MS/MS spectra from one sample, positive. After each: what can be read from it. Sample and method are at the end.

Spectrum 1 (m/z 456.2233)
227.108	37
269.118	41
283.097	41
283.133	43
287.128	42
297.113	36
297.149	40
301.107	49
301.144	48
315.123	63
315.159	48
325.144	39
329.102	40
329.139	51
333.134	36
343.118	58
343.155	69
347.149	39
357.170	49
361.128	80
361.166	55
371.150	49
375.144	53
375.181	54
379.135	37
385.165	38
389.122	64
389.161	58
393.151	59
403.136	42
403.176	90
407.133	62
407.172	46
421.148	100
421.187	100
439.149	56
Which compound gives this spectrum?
Likely formula C22H30O9 ([M+NH4]+, ion C22H34NO9+). RT = 6.1 min

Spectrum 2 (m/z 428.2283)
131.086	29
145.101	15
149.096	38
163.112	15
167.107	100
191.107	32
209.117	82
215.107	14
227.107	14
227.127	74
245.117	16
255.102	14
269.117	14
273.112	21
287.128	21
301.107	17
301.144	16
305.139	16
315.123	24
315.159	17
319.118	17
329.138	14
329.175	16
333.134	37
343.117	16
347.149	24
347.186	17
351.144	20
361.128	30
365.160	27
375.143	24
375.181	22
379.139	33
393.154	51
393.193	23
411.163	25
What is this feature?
Likely formula C21H30O8 ([M+NH4]+, ion C21H34NO8+). (p = 0.89). RT = 6.1 min.
Fragment ions: 375.181 C21H27O6+ | 365.160 C19H25O7+ | 351.144 C18H23O7+ | 347.186 C20H27O5+ | 347.149 C19H23O6+ | 333.134 C18H21O6+ | 329.175 C20H25O4+ | 329.138 C19H21O5+ | 315.159 C19H23O4+ | 315.123 C18H19O5+ | 301.144 C18H21O4+ | 227.127 C12H19O4+ | 227.107 C15H15O2+ | 215.107 C14H15O2+ | 209.117 C12H17O3+ | 191.107 C12H15O2+ | 167.107 C10H15O2+ | 163.112 C11H15O+ | 149.096 C10H13O+ | 145.101 C11H13+ | 131.086 C10H11+

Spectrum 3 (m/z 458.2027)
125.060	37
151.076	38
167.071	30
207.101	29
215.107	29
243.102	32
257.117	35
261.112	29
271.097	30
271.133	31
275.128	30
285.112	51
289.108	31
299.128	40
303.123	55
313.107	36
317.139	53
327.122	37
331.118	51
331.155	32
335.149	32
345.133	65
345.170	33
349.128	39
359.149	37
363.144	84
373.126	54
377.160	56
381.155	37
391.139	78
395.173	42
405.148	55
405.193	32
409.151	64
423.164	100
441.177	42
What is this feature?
Likely formula C21H28O10 ([M+NH4]+, ion C21H32NO10+). (p = 0.97). RT = 6.1 min.
Fragment ions: 441.177 C21H29O10+ | 409.151 C20H25O9+ | 391.139 C20H23O8+ | 381.155 C19H25O8+ | 377.160 C20H25O7+ | 363.144 C19H23O7+ | 359.149 C20H23O6+ | 349.128 C18H21O7+ | 345.170 C20H25O5+ | 345.133 C19H21O6+ | 335.149 C18H23O6+ | 331.155 C19H23O5+ | 331.118 C18H19O6+ | 327.122 C19H19O5+ | 317.139 C18H21O5+ | 313.107 C18H17O5+ | 299.128 C18H19O4+ | 275.128 C16H19O4+ | 261.112 C15H17O4+ | 243.102 C15H15O3+ | 215.107 C14H15O2+ | 207.101 C12H15O3+ | 167.071 C9H11O3+ | 151.076 C9H11O2+ | 125.060 C7H9O2+

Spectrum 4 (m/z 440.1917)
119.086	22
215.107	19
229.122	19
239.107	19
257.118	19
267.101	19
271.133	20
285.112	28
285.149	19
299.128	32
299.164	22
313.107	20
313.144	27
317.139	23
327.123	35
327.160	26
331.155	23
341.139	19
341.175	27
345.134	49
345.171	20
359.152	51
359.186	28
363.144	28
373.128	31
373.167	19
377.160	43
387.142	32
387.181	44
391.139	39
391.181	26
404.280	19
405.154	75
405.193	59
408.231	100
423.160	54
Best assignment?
Likely formula C21H26O9 ([M+NH4]+, ion C21H30NO9+). (p = 0.96). RT = 6.1 min.
Fragment ions: 405.154 C21H25O8+ | 391.139 C20H23O8+ | 377.160 C20H25O7+ | 373.128 C20H21O7+ | 363.144 C19H23O7+ | 345.171 C20H25O5+ | 345.134 C19H21O6+ | 341.139 C20H21O5+ | 331.155 C19H23O5+ | 327.160 C20H23O4+ | 327.123 C19H19O5+ | 317.139 C18H21O5+ | 313.144 C19H21O4+ | 313.107 C18H17O5+ | 299.164 C19H23O3+ | 299.128 C18H19O4+ | 285.149 C18H21O3+ | 271.133 C17H19O3+ | 257.118 C16H17O3+ | 239.107 C16H15O2+ | 229.122 C15H17O2+ | 215.107 C14H15O2+ | 119.086 C9H11+

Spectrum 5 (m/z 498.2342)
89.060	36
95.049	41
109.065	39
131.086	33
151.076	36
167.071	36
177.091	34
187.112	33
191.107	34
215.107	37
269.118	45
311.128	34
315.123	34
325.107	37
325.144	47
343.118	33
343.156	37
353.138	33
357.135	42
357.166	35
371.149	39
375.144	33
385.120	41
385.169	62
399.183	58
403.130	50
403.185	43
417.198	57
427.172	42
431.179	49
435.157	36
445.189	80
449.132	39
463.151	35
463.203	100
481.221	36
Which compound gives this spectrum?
The ion is C24H36NO10+. RT = 6.1 min

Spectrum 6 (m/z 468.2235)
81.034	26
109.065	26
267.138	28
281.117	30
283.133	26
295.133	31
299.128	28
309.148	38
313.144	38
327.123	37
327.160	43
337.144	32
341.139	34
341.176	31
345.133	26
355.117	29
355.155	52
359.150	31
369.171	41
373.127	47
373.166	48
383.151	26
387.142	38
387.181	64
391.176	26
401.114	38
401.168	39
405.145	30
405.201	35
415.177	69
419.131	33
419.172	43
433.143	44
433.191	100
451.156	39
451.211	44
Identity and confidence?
The ion is C23H34NO9+. RT = 6.1 min

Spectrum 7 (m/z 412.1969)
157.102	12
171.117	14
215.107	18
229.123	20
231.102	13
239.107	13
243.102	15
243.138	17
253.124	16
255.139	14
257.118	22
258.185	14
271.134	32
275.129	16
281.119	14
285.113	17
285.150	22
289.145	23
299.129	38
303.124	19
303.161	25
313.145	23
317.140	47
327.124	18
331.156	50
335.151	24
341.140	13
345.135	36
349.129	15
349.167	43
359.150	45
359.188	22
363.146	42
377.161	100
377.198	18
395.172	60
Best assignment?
Likely formula C20H26O8 ([M+NH4]+, ion C20H30NO8+). RT = 6.1 min

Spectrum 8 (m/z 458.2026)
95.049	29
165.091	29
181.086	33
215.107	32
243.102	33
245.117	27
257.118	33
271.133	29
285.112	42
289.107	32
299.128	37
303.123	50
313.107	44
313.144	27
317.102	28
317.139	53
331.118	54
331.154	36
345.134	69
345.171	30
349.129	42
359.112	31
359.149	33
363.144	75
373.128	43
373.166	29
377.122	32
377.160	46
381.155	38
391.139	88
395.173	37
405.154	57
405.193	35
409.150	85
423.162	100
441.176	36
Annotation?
Likely formula C21H28O10 ([M+NH4]+, ion C21H32NO10+). (p = 0.96). RT = 6.2 min.
Fragment ions: 441.176 C21H29O10+ | 409.150 C20H25O9+ | 391.139 C20H23O8+ | 381.155 C19H25O8+ | 377.160 C20H25O7+ | 373.128 C20H21O7+ | 363.144 C19H23O7+ | 359.149 C20H23O6+ | 359.112 C19H19O7+ | 349.129 C18H21O7+ | 345.171 C20H25O5+ | 345.134 C19H21O6+ | 331.154 C19H23O5+ | 331.118 C18H19O6+ | 317.139 C18H21O5+ | 313.144 C19H21O4+ | 313.107 C18H17O5+ | 299.128 C18H19O4+ | 245.117 C15H17O3+ | 243.102 C15H15O3+ | 215.107 C14H15O2+ | 181.086 C10H13O3+ | 165.091 C10H13O2+ | 95.049 C6H7O+

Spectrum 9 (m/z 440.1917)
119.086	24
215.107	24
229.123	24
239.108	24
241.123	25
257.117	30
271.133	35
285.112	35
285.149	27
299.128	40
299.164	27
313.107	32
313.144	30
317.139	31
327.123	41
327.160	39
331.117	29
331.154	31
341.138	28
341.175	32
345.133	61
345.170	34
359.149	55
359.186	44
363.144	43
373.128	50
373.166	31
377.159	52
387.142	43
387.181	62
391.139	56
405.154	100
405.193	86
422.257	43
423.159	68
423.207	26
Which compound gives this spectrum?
Likely formula C21H26O9 ([M+NH4]+, ion C21H30NO9+). (p = 0.97). RT = 6.2 min.
Fragment ions: 391.139 C20H23O8+ | 377.159 C20H25O7+ | 373.128 C20H21O7+ | 363.144 C19H23O7+ | 359.149 C20H23O6+ | 345.170 C20H25O5+ | 345.133 C19H21O6+ | 341.138 C20H21O5+ | 331.154 C19H23O5+ | 331.117 C18H19O6+ | 327.160 C20H23O4+ | 327.123 C19H19O5+ | 317.139 C18H21O5+ | 313.144 C19H21O4+ | 313.107 C18H17O5+ | 299.164 C19H23O3+ | 299.128 C18H19O4+ | 285.149 C18H21O3+ | 271.133 C17H19O3+ | 257.117 C16H17O3+ | 241.123 C16H17O2+ | 239.108 C16H15O2+ | 229.123 C15H17O2+ | 215.107 C14H15O2+ | 119.086 C9H11+

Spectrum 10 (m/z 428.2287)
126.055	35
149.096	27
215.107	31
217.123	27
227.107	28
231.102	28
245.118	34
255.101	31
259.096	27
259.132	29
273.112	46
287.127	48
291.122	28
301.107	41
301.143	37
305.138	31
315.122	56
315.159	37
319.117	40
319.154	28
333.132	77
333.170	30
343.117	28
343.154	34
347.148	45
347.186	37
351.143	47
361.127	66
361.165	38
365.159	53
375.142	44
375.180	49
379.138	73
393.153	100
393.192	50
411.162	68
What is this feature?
The ion is C21H34NO8+. RT = 6.2 min

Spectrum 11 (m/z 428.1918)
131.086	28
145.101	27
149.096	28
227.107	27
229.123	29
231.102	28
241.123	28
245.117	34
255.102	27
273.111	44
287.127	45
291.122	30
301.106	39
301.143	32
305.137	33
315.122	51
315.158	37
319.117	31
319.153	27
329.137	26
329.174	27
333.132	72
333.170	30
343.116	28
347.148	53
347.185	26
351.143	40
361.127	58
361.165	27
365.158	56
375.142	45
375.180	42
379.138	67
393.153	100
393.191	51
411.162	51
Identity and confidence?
Likely formula C20H26O9 ([M+NH4]+, ion C20H30NO9+). RT = 6.3 min

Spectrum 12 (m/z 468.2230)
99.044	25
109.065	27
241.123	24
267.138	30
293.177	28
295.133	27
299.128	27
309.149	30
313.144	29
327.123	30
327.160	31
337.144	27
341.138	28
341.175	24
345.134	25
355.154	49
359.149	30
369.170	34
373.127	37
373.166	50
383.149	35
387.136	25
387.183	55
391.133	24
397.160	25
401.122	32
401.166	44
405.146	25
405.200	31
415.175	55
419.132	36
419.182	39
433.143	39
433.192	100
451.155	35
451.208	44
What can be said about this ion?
The ion is C23H34NO9+. RT = 6.3 min

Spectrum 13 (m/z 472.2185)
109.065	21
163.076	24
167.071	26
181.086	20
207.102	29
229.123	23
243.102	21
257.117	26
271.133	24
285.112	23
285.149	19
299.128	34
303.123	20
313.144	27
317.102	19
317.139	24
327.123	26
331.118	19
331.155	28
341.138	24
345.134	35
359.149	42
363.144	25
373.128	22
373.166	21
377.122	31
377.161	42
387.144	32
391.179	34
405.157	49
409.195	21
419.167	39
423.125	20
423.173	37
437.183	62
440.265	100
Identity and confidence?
The ion is C22H34NO10+. (p = 0.99). RT = 6.3 min.
Fragment ions: 387.144 C21H23O7+ | 377.161 C20H25O7+ | 373.166 C21H25O6+ | 373.128 C20H21O7+ | 363.144 C19H23O7+ | 359.149 C20H23O6+ | 345.134 C19H21O6+ | 341.138 C20H21O5+ | 331.155 C19H23O5+ | 327.123 C19H19O5+ | 313.144 C19H21O4+ | 257.117 C16H17O3+ | 243.102 C15H15O3+ | 229.123 C15H17O2+ | 207.102 C12H15O3+ | 181.086 C10H13O3+ | 167.071 C9H11O3+ | 163.076 C10H11O2+ | 109.065 C7H9O+

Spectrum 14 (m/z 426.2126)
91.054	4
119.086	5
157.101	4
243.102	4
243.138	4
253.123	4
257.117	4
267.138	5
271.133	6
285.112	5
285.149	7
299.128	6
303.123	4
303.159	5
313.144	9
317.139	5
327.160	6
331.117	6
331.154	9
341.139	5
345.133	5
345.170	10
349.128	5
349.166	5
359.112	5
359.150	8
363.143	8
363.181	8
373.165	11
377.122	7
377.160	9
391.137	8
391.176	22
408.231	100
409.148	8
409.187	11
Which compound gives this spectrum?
Likely formula C21H28O8 ([M+NH4]+, ion C21H32NO8+). Much of the strong signal is not assigned to this ion. RT = 6.3 min

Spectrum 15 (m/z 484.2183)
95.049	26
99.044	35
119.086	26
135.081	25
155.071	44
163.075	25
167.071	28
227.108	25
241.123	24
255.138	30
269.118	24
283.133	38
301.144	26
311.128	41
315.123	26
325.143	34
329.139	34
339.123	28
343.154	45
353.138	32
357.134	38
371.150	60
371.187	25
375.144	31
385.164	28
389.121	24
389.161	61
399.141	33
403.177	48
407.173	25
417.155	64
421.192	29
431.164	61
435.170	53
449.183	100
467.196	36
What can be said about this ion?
Likely formula C23H30O10 ([M+NH4]+, ion C23H34NO10+). (p = 0.93). RT = 6.3 min.
Fragment ions: 417.155 C22H25O8+ | 385.164 C22H25O6+ | 375.144 C20H23O7+ | 371.150 C21H23O6+ | 357.134 C20H21O6+ | 353.138 C21H21O5+ | 343.154 C20H23O5+ | 339.123 C20H19O5+ | 325.143 C20H21O4+ | 301.144 C18H21O4+ | 255.138 C17H19O2+ | 241.123 C16H17O2+ | 227.108 C15H15O2+ | 167.071 C9H11O3+ | 163.075 C10H11O2+ | 155.071 C8H11O3+ | 135.081 C9H11O+ | 119.086 C9H11+ | 99.044 C5H7O2+ | 95.049 C6H7O+

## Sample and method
Source given for the study: Ocean Environmental Samples
Instrument: Q Exactive
Setting: ocean, CCE P2107 cruise
Method: Q Exactive
Study: 220420 CCEP2107JA EnvMetabOrbi
